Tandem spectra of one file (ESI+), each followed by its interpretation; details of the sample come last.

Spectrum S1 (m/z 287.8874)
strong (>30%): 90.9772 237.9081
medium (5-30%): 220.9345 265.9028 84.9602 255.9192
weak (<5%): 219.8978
Likely inorganic or metal-containing ion. tR 1.4 min.

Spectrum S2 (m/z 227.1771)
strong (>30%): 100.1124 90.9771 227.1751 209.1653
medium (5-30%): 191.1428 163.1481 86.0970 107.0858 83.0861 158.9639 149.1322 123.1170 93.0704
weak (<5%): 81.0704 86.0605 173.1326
Small ions: 163.1481 C12H19+, 149.1322 C11H17+, 123.1170 C9H15+, 107.0858 C8H11+, 100.1124 C6H14N+, 93.0704 C7H9+, 86.0970 C5H12N+, 83.0861 C6H11+. tR 2.6 min.

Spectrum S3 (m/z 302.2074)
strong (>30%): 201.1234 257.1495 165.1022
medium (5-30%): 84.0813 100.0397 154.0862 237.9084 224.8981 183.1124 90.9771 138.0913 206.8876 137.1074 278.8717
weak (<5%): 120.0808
C14H28N3O4+; most likely C14H27N3O4 as [M+H]+. No structure assigned. tR 3.5 min.
Peak formulas, by exact mass: 257.1495 C12H21N2O4+; 201.1234 C9H17N2O3+; 183.1124 C9H15N2O2+; 165.1022 C9H13N2O+; 154.0862 C8H12NO2+; 138.0913 C8H12NO+; 137.1074 C8H13N2+; 120.0808 C8H10N+; 100.0397 C4H6NO2+; 84.0813 C5H10N+

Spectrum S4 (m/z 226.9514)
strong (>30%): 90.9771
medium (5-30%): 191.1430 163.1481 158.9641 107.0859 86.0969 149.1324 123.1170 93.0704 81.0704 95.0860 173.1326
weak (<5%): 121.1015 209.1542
Likely salt cluster ion: C3H3O6Na4+. A better scan would help confirm this. tR 3.6 min.

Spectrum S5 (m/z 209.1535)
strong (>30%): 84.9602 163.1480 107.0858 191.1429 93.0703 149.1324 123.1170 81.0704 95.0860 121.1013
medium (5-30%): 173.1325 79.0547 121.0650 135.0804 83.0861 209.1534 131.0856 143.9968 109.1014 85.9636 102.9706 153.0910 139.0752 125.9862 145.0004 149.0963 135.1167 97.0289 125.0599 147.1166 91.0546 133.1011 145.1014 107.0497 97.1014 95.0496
The ion is C13H21O2+. tR 3.9 min.
Peak formulas, by exact mass: 209.1534 C13H21O2+ (precursor); 191.1429 C13H19O+; 173.1325 C13H17+; 163.1480 C12H19+; 153.0910 C9H13O2+; 149.1324 C11H17+; 149.0963 C10H13O+; 147.1166 C11H15+; 145.1014 C11H13+; 139.0752 C8H11O2+; 135.1167 C10H15+; 135.0804 C9H11O+; 133.1011 C10H13+; 131.0856 C10H11+; 125.0599 C7H9O2+; 123.1170 C9H15+; 121.1013 C9H13+; 121.0650 C8H9O+; 109.1014 C8H13+; 107.0858 C8H11+; 107.0497 C7H7O+; 97.1014 C7H13+; 97.0289 C5H5O2+; 95.0860 C7H11+; 95.0496 C6H7O+; 93.0703 C7H9+; 91.0546 C7H7+; 83.0861 C6H11+; 81.0704 C6H9+; 79.0547 C6H7+

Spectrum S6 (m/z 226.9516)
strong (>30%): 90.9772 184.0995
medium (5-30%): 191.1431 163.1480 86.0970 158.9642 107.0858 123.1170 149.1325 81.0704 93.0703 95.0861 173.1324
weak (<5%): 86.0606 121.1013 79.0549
Likely salt cluster ion: C3H3O6Na4+. A better scan would help confirm this. tR 4.0 min.

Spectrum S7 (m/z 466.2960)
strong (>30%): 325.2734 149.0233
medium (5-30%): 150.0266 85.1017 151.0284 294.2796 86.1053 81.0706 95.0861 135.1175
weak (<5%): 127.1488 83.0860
Small ions: 135.1175 C10H15+, 95.0861 C7H11+, 85.1017 C6H13+. Candidate ion formulas, none certain: C29H40NO4+, score 0.34. tR 6.6 min.

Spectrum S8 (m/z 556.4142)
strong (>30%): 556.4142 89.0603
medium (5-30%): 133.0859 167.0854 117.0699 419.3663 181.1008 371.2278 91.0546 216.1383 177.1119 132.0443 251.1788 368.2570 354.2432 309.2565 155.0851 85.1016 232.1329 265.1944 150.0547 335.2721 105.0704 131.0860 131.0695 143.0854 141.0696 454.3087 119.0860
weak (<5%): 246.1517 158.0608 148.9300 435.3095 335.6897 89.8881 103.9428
Small ions: 143.0854 C11H11+, 141.0696 C11H9+, 133.0859 C6H13O3+, 131.0860 C10H11+, 119.0860 C9H11+, 117.0699 C9H9+, 105.0704 C8H9+, 91.0546 C7H7+, 89.0603 C4H9O2+, 85.1016 C6H13+. tR 6.9 min.

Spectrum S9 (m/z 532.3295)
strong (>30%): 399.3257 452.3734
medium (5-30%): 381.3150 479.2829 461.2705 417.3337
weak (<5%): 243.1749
The ion is C27H50NO7S+. tR 6.9 min.

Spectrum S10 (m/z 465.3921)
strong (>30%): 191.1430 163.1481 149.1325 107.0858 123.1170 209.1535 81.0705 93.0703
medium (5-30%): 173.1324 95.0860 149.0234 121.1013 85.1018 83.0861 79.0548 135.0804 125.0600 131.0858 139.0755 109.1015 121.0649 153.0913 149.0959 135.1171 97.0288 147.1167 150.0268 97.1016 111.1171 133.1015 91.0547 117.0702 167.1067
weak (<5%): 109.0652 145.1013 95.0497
Tentative composition C29H53O4+. tR 6.9 min.
Peak formulas, by exact mass: 209.1535 C13H21O2+; 191.1430 C13H19O+; 173.1324 C13H17+; 167.1067 C10H15O2+; 163.1481 C12H19+; 153.0913 C9H13O2+; 149.1325 C11H17+; 149.0959 C10H13O+; 147.1167 C11H15+; 145.1013 C11H13+; 139.0755 C8H11O2+; 135.1171 C10H15+; 135.0804 C9H11O+; 133.1015 C10H13+; 131.0858 C10H11+; 125.0600 C7H9O2+; 123.1170 C9H15+; 121.1013 C9H13+; 121.0649 C8H9O+; 117.0702 C9H9+; 111.1171 C8H15+; 109.1015 C8H13+; 109.0652 C7H9O+; 107.0858 C8H11+; 97.1016 C7H13+; 97.0288 C5H5O2+; 95.0860 C7H11+; 95.0497 C6H7O+; 93.0703 C7H9+; 91.0547 C7H7+; 85.1018 C6H13+; 83.0861 C6H11+; 81.0705 C6H9+; 79.0548 C6H7+

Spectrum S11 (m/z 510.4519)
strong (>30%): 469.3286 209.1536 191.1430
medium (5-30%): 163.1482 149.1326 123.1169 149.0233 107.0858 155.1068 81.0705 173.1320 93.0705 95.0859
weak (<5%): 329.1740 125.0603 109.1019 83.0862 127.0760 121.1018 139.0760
C31H60NO4+; most likely C31H56O4 as [M+NH4]+. No structure assigned. tR 7.1 min.
Peak formulas, by exact mass: 209.1536 C13H21O2+; 191.1430 C13H19O+; 173.1320 C13H17+; 163.1482 C12H19+; 155.1068 C9H15O2+; 149.1326 C11H17+; 139.0760 C8H11O2+; 127.0760 C7H11O2+; 125.0603 C7H9O2+; 123.1169 C9H15+; 121.1018 C9H13+; 109.1019 C8H13+; 107.0858 C8H11+; 95.0859 C7H11+; 93.0705 C7H9+; 83.0862 C6H11+; 81.0705 C6H9+

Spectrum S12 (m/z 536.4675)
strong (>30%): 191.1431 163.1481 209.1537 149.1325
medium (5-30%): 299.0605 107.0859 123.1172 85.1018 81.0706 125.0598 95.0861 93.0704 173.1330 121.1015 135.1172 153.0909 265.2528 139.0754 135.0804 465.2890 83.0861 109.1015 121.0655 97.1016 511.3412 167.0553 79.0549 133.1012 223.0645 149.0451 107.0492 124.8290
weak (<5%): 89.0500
Tentative composition C33H62NO4+. tR 7.2 min.
Peak formulas, by exact mass: 265.2528 C18H33O+; 209.1537 C13H21O2+; 191.1431 C13H19O+; 173.1330 C13H17+; 163.1481 C12H19+; 153.0909 C9H13O2+; 149.1325 C11H17+; 139.0754 C8H11O2+; 135.1172 C10H15+; 135.0804 C9H11O+; 133.1012 C10H13+; 125.0598 C7H9O2+; 123.1172 C9H15+; 121.1015 C9H13+; 121.0655 C8H9O+; 109.1015 C8H13+; 107.0859 C8H11+; 107.0492 C7H7O+; 97.1016 C7H13+; 95.0861 C7H11+; 93.0704 C7H9+; 85.1018 C6H13+; 83.0861 C6H11+; 81.0706 C6H9+; 79.0549 C6H7+

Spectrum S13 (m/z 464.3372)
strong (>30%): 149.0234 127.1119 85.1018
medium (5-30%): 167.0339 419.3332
Tentative composition C27H46NO5+. Another ion of the same compound would help confirm this. tR 7.3 min.
Peak formulas, by exact mass: 167.0339 C8H7O4+; 149.0234 C8H5O3+; 127.1119 C8H15O+; 85.1018 C6H13+

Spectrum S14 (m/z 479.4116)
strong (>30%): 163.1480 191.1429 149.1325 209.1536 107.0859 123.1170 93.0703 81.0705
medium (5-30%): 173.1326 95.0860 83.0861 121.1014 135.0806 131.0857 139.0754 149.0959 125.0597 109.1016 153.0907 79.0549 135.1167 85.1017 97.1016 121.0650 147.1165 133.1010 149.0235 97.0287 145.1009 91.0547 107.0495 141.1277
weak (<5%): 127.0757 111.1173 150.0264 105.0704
Small ions: 173.1326 C13H17+, 163.1480 C12H19+, 149.1325 C11H17+, 149.0959 C10H13O+, 147.1165 C11H15+, 145.1009 C11H13+, 141.1277 C9H17O+, 135.1167 C10H15+, 135.0806 C9H11O+, 133.1010 C10H13+, 131.0857 C10H11+, 125.0597 C7H9O2+, 123.1170 C9H15+, 121.1014 C9H13+, 121.0650 C8H9O+, 109.1016 C8H13+, 107.0859 C8H11+, 107.0495 C7H7O+, 97.1016 C7H13+, 97.0287 C5H5O2+, 95.0860 C7H11+, 93.0703 C7H9+, 91.0547 C7H7+, 85.1017 C6H13+, 83.0861 C6H11+, 81.0705 C6H9+, 79.0549 C6H7+. tR 7.5 min.

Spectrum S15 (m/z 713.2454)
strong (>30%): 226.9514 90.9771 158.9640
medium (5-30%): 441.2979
No confident match or formula. tR 8.1 min.

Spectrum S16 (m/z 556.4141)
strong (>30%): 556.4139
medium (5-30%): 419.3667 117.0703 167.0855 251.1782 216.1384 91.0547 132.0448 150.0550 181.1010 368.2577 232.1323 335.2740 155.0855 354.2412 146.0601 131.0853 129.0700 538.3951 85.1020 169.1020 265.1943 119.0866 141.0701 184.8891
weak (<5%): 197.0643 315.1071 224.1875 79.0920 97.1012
Small ions: 169.1020 C13H13+, 155.0855 C12H11+, 141.0701 C11H9+, 131.0853 C10H11+, 129.0700 C10H9+, 117.0703 C9H9+, 97.1012 C7H13+, 91.0547 C7H7+. tR 8.8 min.

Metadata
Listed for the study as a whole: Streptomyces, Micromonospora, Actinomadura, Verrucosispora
Mass spectrometer: Q Exactive
Study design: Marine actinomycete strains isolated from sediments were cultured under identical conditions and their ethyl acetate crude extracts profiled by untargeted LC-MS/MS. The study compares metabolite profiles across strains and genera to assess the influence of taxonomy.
Medium: medium A1
Strain: PTE-037
Extract: ethyl acetate
Time: 7 days
Material: bacterial culture crude extract
Method: Q Exactive, C18, positive mode
Study: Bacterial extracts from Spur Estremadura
